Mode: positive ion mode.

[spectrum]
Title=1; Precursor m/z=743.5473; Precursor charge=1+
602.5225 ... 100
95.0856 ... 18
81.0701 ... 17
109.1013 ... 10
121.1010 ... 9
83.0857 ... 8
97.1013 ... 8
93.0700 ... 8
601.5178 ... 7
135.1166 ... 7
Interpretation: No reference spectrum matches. Formula: undetermined. By mass alone: 135.1166 C10H15+, 121.1010 C9H13+, 109.1013 C8H13+, 97.1013 C7H13+, 95.0856 C7H11+, 93.0700 C7H9+, 83.0857 C6H11+, 81.0701 C6H9+. RT 17.6 min.

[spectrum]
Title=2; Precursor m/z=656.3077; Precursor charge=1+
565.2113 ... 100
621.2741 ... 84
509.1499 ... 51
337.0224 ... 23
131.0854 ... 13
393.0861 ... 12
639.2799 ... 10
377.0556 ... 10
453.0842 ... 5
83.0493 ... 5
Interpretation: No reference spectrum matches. Formula: undetermined. Mass differences fit NH3 to 639.2799. By mass alone: 131.0854 C10H11+, 83.0493 C5H7O+. RT 17.7 min.

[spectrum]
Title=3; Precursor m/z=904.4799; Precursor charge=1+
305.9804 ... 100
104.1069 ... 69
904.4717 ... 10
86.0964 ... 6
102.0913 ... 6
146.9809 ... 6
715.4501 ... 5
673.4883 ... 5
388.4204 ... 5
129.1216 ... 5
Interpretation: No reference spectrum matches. Formula: undetermined. By mass alone: 104.1069 C5H14NO+, 86.0964 C5H12N+. Often a marker: 104.1069 (choline); isomers are possible. RT 17.9 min.

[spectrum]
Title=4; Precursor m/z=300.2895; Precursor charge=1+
300.2894 ... 100 <C18H38NO2+ (precursor)>
283.2630 ... 82 <C18H35O2+>
282.2791 ... 30 <C18H36NO+>
95.0855 ... 23 <C7H11+>
85.1012 ... 18 <C6H13+>
81.0701 ... 12 <C6H9+>
109.1014 ... 12 <C8H13+>
83.0857 ... 7 <C6H11+>
97.1012 ... 7 <C7H13+>
123.1166 ... 3
Interpretation: [M+H]+ of C18H37NO2; probably Palmitoylethanolamide, CCCCCCCCCCCCCCCC(=O)NCCO or a near isomer. Likely class: Organonitrogen compounds. (p = 0.76). RT 17.9 min.
Structure candidates for C18H37NO2 [M+H]+, most likely first: 76% Palmitoylethanolamide, CCCCCCCCCCCCCCCC(=O)NCCO; 4% 2-aminoethyl hexadecanoate, CCCCCCCCCCCCCCCC(=O)OCCN; 20% something else

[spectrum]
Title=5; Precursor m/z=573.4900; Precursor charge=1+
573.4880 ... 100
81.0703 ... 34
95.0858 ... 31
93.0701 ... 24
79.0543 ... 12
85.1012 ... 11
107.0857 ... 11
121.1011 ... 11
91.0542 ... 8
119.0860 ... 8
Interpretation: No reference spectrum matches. Ranked ion formulas (unconfirmed): C37H65O4+ (score 0.55, explains 72%). If right, neutral C37H64O4, [M+H]+. If C37H65O4+: fragments: 121.1011 C9H13+, 119.0860 C9H11+, 107.0857 C8H11+, 95.0858 C7H11+, 93.0701 C7H9+, 91.0542 C7H7+, 85.1012 C6H13+, 81.0703 C6H9+, 79.0543 C6H7+. RT 18.0 min.

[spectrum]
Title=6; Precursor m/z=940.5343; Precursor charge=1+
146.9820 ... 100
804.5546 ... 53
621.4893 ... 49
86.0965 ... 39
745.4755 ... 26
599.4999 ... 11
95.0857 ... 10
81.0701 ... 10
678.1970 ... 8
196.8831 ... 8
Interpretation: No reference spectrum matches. Formula: undetermined. By mass alone: 95.0857 C7H11+, 86.0965 C5H12N+, 81.0701 C6H9+. Often a marker: 86.0965 (leucine or isoleucine immonium); isomers are possible. RT 18.2 min.

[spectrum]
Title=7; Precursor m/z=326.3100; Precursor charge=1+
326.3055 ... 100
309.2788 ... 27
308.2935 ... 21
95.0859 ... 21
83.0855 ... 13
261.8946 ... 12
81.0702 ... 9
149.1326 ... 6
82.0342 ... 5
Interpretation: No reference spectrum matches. Formula: undetermined. By mass alone: 95.0859 C7H11+, 83.0855 C6H11+, 81.0702 C6H9+. RT 18.2 min.

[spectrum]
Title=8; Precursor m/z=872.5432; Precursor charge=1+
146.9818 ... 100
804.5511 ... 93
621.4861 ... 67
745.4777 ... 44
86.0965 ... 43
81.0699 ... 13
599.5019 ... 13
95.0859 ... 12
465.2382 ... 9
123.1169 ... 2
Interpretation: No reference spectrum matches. Formula: undetermined. By mass alone: 95.0859 C7H11+, 86.0965 C5H12N+, 81.0699 C6H9+. Often a marker: 86.0965 (leucine or isoleucine immonium); isomers are possible. RT 18.2 min.

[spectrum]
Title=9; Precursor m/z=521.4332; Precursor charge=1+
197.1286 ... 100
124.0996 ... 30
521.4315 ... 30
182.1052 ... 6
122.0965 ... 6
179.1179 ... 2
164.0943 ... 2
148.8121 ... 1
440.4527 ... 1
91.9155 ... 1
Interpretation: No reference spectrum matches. Ranked ion formulas (unconfirmed): C31H57N2O4+ (score 0.16, explains 85%). By mass alone: 122.0965 C8H12N+. RT 18.3 min.

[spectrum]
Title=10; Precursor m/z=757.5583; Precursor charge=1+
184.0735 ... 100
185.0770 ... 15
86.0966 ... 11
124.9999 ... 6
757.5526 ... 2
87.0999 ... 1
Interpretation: Probably PC 34:3, C42H78NO8P, as [M+H]+. The selected precursor is its M+1 isotope peak. (p = 0.85). RT 18.3 min.

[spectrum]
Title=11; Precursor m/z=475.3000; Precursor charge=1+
363.1724 ... 100 <C20H28O4P+>
251.0469 ... 79 <C12H12O4P+>
307.1095 ... 76 <C16H20O4P+>
419.2329 ... 9 <C24H36O4P+>
91.9102 ... 9
85.9674 ... 5
Interpretation: [M+H]+ of C28H43O4P; best candidate, uncertain: bis(2,4-ditert-butylphenyl) hydrogen phosphate, CC(C)(C)c1ccc(OP(=O)(O)Oc2ccc(C(C)(C)C)cc2C(C)(C)C)c(C(C)(C)C)c1. Likely class: Organic phosphoric acids and derivatives. (p = 0.59). RT 18.4 min.
Structure candidates for C28H43O4P [M+H]+, most likely first: 59% bis(2,4-ditert-butylphenyl) hydrogen phosphate, CC(C)(C)c1ccc(OP(=O)(O)Oc2ccc(C(C)(C)C)cc2C(C)(C)C)c(C(C)(C)C)c1; 41% something else

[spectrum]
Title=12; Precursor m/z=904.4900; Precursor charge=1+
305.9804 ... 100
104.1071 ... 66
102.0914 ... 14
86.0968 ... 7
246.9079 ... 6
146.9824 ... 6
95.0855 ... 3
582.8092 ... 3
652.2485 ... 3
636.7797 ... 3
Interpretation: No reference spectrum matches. Formula: undetermined. By mass alone: 104.1071 C5H14NO+, 102.0914 C5H12NO+, 86.0968 C5H12N+. Often a marker: 104.1071 (choline); isomers are possible. RT 18.4 min.

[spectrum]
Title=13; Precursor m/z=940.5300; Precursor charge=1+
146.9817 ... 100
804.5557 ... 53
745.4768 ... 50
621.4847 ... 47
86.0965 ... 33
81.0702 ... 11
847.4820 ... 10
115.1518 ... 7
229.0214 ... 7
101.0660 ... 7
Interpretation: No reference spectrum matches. Formula: undetermined. By mass alone: 86.0965 C5H12N+, 81.0702 C6H9+. Often a marker: 86.0965 (leucine or isoleucine immonium); isomers are possible. RT 18.8 min.

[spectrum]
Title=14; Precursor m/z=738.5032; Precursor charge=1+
599.5037 ... 100 <C37H68NaO4+>
81.0701 ... 27 <C6H9+>
95.0857 ... 20 <C7H11+>
93.0699 ... 12 <C7H9+>
109.1014 ... 8 <C8H13+>
121.1011 ... 6 <C9H13+>
107.0856 ... 5 <C8H11+>
79.0544 ... 5 <C6H7+>
306.2796 ... 5 <C20H36NO+>
133.1013 ... 5 <C10H13+>
Interpretation: Likely formula C39H74NO8P ([M+Na]+, ion C39H74NNaO8P+). Likely class: Glycerophospholipids. (p = 0.89). RT 18.8 min.

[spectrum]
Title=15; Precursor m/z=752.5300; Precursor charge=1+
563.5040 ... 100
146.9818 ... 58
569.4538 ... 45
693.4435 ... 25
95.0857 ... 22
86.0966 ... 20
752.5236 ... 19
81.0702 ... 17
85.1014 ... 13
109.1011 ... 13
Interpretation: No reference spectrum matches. Formula: undetermined. By mass alone: 109.1011 C8H13+, 95.0857 C7H11+, 86.0966 C5H12N+, 85.1014 C6H13+, 81.0702 C6H9+. RT 18.9 min.

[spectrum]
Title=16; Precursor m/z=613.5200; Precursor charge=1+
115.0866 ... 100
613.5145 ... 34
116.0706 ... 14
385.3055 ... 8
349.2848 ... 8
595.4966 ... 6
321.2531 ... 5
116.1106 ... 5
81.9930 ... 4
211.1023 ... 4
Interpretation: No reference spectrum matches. Formula: undetermined. By mass alone: 116.0706 C5H10NO2+, 115.0866 C5H11N2O+. RT 19.0 min.

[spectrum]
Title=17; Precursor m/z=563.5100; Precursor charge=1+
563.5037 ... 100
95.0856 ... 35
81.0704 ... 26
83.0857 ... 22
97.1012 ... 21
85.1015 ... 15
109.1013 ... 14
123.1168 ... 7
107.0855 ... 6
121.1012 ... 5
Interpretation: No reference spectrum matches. Formula: undetermined. By mass alone: 123.1168 C9H15+, 121.1012 C9H13+, 109.1013 C8H13+, 107.0855 C8H11+, 97.1012 C7H13+, 95.0856 C7H11+, 85.1015 C6H13+, 83.0857 C6H11+, 81.0704 C6H9+. RT 19.0 min.

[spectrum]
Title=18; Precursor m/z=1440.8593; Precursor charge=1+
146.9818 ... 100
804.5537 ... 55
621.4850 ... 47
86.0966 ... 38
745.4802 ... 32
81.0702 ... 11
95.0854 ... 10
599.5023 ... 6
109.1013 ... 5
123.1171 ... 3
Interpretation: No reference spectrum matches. Formula: undetermined. By mass alone: 95.0854 C7H11+, 86.0966 C5H12N+, 81.0702 C6H9+. Often a marker: 86.0966 (leucine or isoleucine immonium); isomers are possible. RT 19.1 min.

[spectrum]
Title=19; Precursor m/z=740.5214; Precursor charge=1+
601.5188 ... 100 <C39H69O4+>
81.0701 ... 22 <C6H9+>
95.0856 ... 21 <C7H11+>
109.1011 ... 10 <C8H13+>
121.1013 ... 9 <C9H13+>
83.0858 ... 9 <C6H11+>
93.0699 ... 8 <C7H9+>
135.1167 ... 7 <C10H15+>
107.0856 ... 6 <C8H11+>
97.1012 ... 6 <C7H13+>
Interpretation: Ion formula probably C41H75NO8P+. (p = 0.77). RT 19.1 min.

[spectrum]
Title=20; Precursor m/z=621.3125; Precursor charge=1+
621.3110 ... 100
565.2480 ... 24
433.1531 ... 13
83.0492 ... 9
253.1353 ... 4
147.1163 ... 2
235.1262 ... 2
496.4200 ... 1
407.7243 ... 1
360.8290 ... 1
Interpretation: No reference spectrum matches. Formula: undetermined. Mass differences fit C4H8 to 565.2480. By mass alone: 147.1163 C11H15+, 83.0492 C5H7O+. RT 19.1 min.

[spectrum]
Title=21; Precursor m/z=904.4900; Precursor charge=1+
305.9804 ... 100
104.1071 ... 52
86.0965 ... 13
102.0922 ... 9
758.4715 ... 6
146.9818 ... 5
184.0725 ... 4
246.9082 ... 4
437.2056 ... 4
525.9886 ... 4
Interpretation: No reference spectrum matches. Formula: undetermined. By mass alone: 104.1071 C5H14NO+, 102.0922 C5H12NO+, 86.0965 C5H12N+. Often a marker: 104.1071 (choline); isomers are possible. RT 19.5 min.

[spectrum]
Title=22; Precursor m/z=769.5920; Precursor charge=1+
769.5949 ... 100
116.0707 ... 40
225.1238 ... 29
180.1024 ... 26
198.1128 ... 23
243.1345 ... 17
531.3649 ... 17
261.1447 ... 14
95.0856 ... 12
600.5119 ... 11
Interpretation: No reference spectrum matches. Formula: undetermined. By mass alone: 116.0707 C5H10NO2+, 95.0856 C7H11+. RT 19.5 min.

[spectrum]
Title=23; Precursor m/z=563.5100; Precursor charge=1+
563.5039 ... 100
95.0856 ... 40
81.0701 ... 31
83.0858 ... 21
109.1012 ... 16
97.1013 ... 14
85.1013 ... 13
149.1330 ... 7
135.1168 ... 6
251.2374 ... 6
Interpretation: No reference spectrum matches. Formula: undetermined. By mass alone: 149.1330 C11H17+, 135.1168 C10H15+, 109.1012 C8H13+, 97.1013 C7H13+, 95.0856 C7H11+, 85.1013 C6H13+, 83.0858 C6H11+, 81.0701 C6H9+. RT 19.6 min.

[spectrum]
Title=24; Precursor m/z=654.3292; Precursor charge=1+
637.3057 ... 100 <C33H51O8P2+>
337.0240 ... 15 <C11H15O8P2+>
393.0859 ... 13 <C15H23O8P2+>
147.1168 ... 9 <C11H15+>
525.1803 ... 5 <C25H35O8P2+>
581.2388 ... 5
83.0494 ... 4
260.9926 ... 3
413.0545 ... 1
Interpretation: [M+NH4]+ of C33H50O8P2; best candidate, uncertain: CC(C)(C)c1ccc(OP2(=O)OCC3(CO2)COP(=O)(Oc2ccc(C(C)(C)C)cc2C(C)(C)C)OC3)c(C(C)(C)C)c1. (p = 0.61). RT 19.7 min.
Structure candidates for C33H50O8P2 [M+NH4]+, most likely first: 61% CC(C)(C)c1ccc(OP2(=O)OCC3(CO2)COP(=O)(Oc2ccc(C(C)(C)C)cc2C(C)(C)C)OC3)c(C(C)(C)C)c1; 39% something else

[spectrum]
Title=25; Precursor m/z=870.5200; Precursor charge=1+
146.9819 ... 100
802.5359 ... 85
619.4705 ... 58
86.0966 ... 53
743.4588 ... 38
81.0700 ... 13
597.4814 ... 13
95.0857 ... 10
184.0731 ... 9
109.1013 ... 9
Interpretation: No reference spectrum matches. Formula: undetermined. By mass alone: 109.1013 C8H13+, 95.0857 C7H11+, 86.0966 C5H12N+, 81.0700 C6H9+. RT 19.7 min.

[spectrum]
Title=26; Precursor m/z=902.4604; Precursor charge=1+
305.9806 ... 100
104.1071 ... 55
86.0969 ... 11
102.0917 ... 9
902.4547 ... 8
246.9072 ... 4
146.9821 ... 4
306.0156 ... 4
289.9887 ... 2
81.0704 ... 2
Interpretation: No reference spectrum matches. Formula: undetermined. By mass alone: 104.1071 C5H14NO+, 102.0917 C5H12NO+, 86.0969 C5H12N+. Often a marker: 104.1071 (choline); isomers are possible. RT 19.8 min.

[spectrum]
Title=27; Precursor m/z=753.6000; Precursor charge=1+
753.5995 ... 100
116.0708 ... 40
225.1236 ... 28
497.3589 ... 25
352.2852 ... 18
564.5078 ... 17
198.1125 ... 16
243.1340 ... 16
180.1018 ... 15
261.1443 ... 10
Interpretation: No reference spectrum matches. Ranked ion formulas (unconfirmed): C43H81N2O8+ (score 0.55, explains 90%). If C43H81N2O8+: fragment formulas: 497.3589 C27H49N2O6+, 352.2852 C21H38NO3+, 261.1443 C11H21N2O5+, 243.1340 C11H19N2O4+, 225.1236 C11H17N2O3+, 198.1125 C10H16NO3+, 180.1018 C10H14NO2+, 116.0708 C5H10NO2+. RT 19.8 min.

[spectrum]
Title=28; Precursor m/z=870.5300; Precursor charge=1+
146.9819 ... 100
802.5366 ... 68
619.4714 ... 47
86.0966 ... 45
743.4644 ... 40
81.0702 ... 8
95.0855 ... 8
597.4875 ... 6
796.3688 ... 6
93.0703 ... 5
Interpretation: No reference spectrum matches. Formula: undetermined. By mass alone: 95.0855 C7H11+, 93.0703 C7H9+, 86.0966 C5H12N+, 81.0702 C6H9+. Often a marker: 86.0966 (leucine or isoleucine immonium); isomers are possible. RT 19.8 min.

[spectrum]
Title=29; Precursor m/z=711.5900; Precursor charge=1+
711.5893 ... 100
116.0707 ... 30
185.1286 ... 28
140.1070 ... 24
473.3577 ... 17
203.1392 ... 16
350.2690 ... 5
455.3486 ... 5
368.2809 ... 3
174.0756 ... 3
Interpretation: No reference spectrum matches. Ranked ion formulas (unconfirmed): C41H79N2O7+ (score 0.43, explains 84%). By mass alone: 116.0707 C5H10NO2+. RT 19.8 min.

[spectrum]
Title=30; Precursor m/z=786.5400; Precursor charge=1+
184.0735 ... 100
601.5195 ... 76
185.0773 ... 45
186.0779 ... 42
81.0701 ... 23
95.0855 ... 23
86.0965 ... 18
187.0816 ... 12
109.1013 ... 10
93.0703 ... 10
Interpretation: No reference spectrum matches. Formula: undetermined. By mass alone: 109.1013 C8H13+, 95.0855 C7H11+, 93.0703 C7H9+, 86.0965 C5H12N+, 81.0701 C6H9+. RT 19.9 min.

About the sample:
Species: Serratia plymuthica
Mass spectrometer: Q-Exactive
Preparation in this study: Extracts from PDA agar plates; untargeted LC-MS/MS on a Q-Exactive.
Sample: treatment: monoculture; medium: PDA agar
Title: Fusarium - Serratia Interaction
Tags: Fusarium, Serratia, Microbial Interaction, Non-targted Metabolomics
